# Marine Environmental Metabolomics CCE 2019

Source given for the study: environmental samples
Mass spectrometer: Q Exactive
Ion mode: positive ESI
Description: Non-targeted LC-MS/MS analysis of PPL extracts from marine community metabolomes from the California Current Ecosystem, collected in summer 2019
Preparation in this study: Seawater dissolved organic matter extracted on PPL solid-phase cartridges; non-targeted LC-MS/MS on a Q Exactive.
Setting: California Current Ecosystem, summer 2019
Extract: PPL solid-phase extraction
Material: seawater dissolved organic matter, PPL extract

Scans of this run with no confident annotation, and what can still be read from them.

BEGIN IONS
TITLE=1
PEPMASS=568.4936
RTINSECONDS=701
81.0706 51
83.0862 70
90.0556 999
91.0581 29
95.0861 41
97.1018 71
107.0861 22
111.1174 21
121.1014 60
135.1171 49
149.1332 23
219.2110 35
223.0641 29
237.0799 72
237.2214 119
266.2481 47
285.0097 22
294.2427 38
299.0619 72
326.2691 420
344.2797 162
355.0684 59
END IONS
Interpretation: C34H66NO5+; most likely C34H65NO5 as [M+H]+. No structure assigned. Class: Carboxylic acids and derivatives.
Peaks:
- 81.0706 C6H9+
- 83.0862 C6H11+
- 90.0556 C3H8NO2+
- 95.0861 C7H11+
- 97.1018 C7H13+
- 121.1014 C9H13+
- 135.1171 C10H15+
- 237.2214 C16H29O+
- 266.2481 C17H32NO+
- 326.2691 C19H36NO3+
- 344.2797 C19H38NO4+
Candidates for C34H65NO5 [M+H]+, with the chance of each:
- 8% COC(=O)CNC(=O)CC(CCCCCCCCCCC(C)C)OC(=O)CCCCCCCCCCCC(C)C (in silico)
- 7% CCCCCCCCCCCCCC(CC(=O)NCC(=O)OC)OC(=O)CCCCCCCCCCCC(C)C (in silico)
- 85% not listed

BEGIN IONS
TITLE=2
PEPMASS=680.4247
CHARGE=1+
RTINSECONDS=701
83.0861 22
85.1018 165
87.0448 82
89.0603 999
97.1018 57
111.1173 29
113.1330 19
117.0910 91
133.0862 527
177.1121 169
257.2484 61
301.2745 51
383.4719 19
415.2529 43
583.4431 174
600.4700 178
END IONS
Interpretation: Tentatively CCCCCCCCCCCCOCCOCCOCCOCCOCCOCCOCCOCCOCCOS(=O)(=O)O or a related isomer (C30H62O13S, [M+NH4]+). Class: Organic sulfuric acids and derivatives.
Peaks:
- 85.1018 C6H13+
- 87.0448 C4H7O2+
- 89.0603 C4H9O2+
- 97.1018 C7H13+
- 117.0910 C6H13O2+
- 133.0862 C6H13O3+
- 177.1121 C8H17O4+
- 257.2484 C16H33O2+
- 301.2745 C18H37O3+
- 583.4431 C30H63O10+
Candidates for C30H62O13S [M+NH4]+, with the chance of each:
- 58% CCCCCCCCCCCCOCCOCCOCCOCCOCCOCCOCCOCCOCCOS(=O)(=O)O
- 42% not listed

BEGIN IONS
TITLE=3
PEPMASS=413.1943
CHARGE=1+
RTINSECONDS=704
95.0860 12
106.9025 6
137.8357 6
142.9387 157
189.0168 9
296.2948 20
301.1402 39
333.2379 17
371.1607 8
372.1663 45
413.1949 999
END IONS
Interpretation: Neutral losses: SO3 to 333.2379. Small ions: 95.0860 C7H11+.

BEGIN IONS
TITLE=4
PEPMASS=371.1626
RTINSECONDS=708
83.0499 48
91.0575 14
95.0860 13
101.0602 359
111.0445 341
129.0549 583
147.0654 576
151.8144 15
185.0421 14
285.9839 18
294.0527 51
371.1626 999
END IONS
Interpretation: Likely siloxane background ion. This scan alone may not settle the call.

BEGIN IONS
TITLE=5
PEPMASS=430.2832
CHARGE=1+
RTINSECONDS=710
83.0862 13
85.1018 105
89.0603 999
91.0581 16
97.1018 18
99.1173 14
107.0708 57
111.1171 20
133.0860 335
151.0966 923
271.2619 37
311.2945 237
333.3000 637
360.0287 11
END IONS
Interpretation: Likely 2-[2-(2-tridecoxyethoxy)ethoxy]ethyl hydrogen sulfate, CCCCCCCCCCCCCOCCOCCOCCOS(=O)(=O)O or a close isomer (C19H40O7S, [M+NH4]+). Class: Organic sulfuric acids and derivatives.
Peaks:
- 85.1018 C6H13+
- 89.0603 C4H9O2+
- 107.0708 C4H11O3+
- 133.0860 C6H13O3+
- 151.0966 C6H15O4+
- 333.3000 C19H41O4+
Candidates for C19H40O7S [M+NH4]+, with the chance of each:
- 73% 2-[2-(2-tridecoxyethoxy)ethoxy]ethyl hydrogen sulfate, CCCCCCCCCCCCCOCCOCCOCCOS(=O)(=O)O
- 27% not listed

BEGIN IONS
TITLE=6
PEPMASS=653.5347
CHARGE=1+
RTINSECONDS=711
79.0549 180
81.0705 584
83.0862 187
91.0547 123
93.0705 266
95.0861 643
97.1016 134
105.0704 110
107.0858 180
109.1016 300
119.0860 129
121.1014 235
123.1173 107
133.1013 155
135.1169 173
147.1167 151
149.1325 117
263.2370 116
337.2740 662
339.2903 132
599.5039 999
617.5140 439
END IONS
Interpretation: Ion formula probably C39H73O7+.
Peaks:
- 79.0549 C6H7+
- 81.0705 C6H9+
- 83.0862 C6H11+
- 91.0547 C7H7+
- 93.0705 C7H9+
- 95.0861 C7H11+
- 97.1016 C7H13+
- 105.0704 C8H9+
- 107.0858 C8H11+
- 109.1016 C8H13+
- 119.0860 C9H11+
- 121.1014 C9H13+
- 123.1173 C9H15+
- 133.1013 C10H13+
- 135.1169 C10H15+
- 147.1167 C11H15+
- 149.1325 C11H17+
- 263.2370 C18H31O+
- 337.2740 C21H37O3+
- 339.2903 C21H39O3+
- 599.5039 C39H67O4+
- 617.5140 C39H69O5+

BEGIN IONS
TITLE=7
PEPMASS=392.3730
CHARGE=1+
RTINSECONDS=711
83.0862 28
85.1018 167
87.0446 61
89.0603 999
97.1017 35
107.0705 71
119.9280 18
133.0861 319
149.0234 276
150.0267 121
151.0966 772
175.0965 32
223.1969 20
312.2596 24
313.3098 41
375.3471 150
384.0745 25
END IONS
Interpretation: Likely 2-[2-(2-hexadecoxyethoxy)ethoxy]ethanol, CCCCCCCCCCCCCCCCOCCOCCOCCO or a close isomer (C22H46O4, [M+NH4]+). Class: Organooxygen compounds.
Peaks:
- 85.1018 C6H13+
- 87.0446 C4H7O2+
- 107.0705 C4H11O3+
- 151.0966 C6H15O4+
- 375.3471 C22H47O4+
Candidates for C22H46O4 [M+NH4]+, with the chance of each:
- 70% 2-[2-(2-hexadecoxyethoxy)ethoxy]ethanol, CCCCCCCCCCCCCCCCOCCOCCOCCO
- 30% not listed

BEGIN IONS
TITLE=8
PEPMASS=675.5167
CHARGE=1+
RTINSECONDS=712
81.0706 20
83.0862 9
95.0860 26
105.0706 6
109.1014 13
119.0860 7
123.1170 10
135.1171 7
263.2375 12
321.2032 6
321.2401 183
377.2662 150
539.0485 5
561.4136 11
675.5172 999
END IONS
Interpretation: Ion formula probably C39H72NaO7+.
Peaks:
- 81.0706 C6H9+
- 83.0862 C6H11+
- 95.0860 C7H11+
- 109.1014 C8H13+
- 119.0860 C9H11+
- 123.1170 C9H15+
- 135.1171 C10H15+
- 263.2375 C18H31O+
- 321.2401 C18H34NaO3+
- 377.2662 C21H38NaO4+
- 561.4136 C32H58NaO6+
- 675.5172 precursor

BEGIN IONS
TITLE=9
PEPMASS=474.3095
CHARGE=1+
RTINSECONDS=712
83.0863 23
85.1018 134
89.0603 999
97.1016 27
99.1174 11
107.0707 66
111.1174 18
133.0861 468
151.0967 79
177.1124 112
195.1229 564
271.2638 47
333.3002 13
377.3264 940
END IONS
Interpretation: Tentatively CCCCCCCCCCCCCOCCOCCOCCOCCOS(=O)(=O)O or a related isomer (C21H44O8S, [M+NH4]+). Class: Organic sulfuric acids and derivatives.
Peaks:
- 85.1018 C6H13+
- 89.0603 C4H9O2+
- 107.0707 C4H11O3+
- 133.0861 C6H13O3+
- 151.0967 C6H15O4+
- 177.1124 C8H17O4+
- 195.1229 C8H19O5+
- 271.2638 C17H35O2+
- 377.3264 C21H45O5+
Candidates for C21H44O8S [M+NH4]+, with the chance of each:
- 63% CCCCCCCCCCCCCOCCOCCOCCOCCOS(=O)(=O)O
- 37% not listed

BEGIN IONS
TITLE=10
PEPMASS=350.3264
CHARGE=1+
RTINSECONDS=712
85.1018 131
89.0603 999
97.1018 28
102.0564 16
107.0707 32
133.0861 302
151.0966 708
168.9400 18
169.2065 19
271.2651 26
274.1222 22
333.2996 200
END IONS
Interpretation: Tentatively 2-[2-(2-tridecoxyethoxy)ethoxy]ethanol, CCCCCCCCCCCCCOCCOCCOCCO or a related isomer (C19H40O4, [M+NH4]+). Class: Organooxygen compounds.
Peaks:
- 85.1018 C6H13+
- 151.0966 C6H15O4+
Candidates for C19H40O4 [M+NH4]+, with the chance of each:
- 56% 2-[2-(2-tridecoxyethoxy)ethoxy]ethanol, CCCCCCCCCCCCCOCCOCCOCCO
- 44% not listed

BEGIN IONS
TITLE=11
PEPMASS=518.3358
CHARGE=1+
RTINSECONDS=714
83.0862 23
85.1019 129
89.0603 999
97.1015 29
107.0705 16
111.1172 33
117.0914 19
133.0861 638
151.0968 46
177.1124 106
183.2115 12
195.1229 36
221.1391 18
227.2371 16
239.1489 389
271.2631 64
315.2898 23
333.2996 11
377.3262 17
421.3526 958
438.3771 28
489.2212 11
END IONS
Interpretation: Likely CCCCCCCCCCCCCOCCOCCOCCOCCOCCOS(=O)(=O)O or a close isomer (C23H48O9S, [M+NH4]+). Class: Organic sulfuric acids and derivatives.
Peaks:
- 85.1019 C6H13+
- 89.0603 C4H9O2+
- 133.0861 C6H13O3+
- 151.0968 C6H15O4+
- 177.1124 C8H17O4+
- 239.1489 C10H23O6+
- 271.2631 C17H35O2+
- 421.3526 C23H49O6+
Candidates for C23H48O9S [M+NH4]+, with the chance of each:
- 70% CCCCCCCCCCCCCOCCOCCOCCOCCOCCOS(=O)(=O)O
- 30% not listed

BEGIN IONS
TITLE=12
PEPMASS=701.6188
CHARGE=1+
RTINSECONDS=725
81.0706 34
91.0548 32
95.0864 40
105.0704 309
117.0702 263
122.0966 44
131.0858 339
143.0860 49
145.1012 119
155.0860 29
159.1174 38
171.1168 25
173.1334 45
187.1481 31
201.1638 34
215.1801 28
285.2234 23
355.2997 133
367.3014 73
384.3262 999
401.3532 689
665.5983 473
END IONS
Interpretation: Tentatively CCCCCCC(O)CCCCCCCCCCC(=O)NCc1cccc(CNC(=O)CCCCCCCCCCC(O)CCCCCC)c1 or a related isomer (C44H80N2O4, [M+H]+). Class: Fatty Acyls.
Peaks:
- 95.0864 C7H11+
- 105.0704 C8H9+
- 117.0702 C9H9+
- 122.0966 C8H12N+
- 131.0858 C10H11+
- 143.0860 C11H11+
- 145.1012 C11H13+
- 173.1334 C13H17+
- 355.2997 C25H39O+
- 367.3014 C26H39O+
- 384.3262 C26H42NO+
- 401.3532 C26H45N2O+
- 665.5983 C44H77N2O2+
Candidates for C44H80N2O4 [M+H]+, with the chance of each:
- 53% CCCCCCC(O)CCCCCCCCCCC(=O)NCc1cccc(CNC(=O)CCCCCCCCCCC(O)CCCCCC)c1
- 47% not listed

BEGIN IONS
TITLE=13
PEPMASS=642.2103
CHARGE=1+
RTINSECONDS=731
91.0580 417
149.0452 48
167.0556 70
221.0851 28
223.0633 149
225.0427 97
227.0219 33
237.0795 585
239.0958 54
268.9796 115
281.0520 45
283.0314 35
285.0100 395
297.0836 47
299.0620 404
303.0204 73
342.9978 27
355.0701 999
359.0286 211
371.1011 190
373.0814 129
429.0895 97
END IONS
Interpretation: Likely siloxane background ion.

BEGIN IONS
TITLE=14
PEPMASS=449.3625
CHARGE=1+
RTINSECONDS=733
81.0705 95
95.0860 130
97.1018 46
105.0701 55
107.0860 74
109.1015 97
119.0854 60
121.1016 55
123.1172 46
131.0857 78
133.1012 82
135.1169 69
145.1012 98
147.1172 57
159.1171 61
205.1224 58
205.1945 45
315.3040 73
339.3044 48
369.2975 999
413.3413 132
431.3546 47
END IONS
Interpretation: The ion is C28H49O4+.

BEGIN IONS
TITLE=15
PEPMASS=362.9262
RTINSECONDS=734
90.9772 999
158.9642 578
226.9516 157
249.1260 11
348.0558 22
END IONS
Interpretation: Likely salt cluster ion: C5H5O10Na6+.
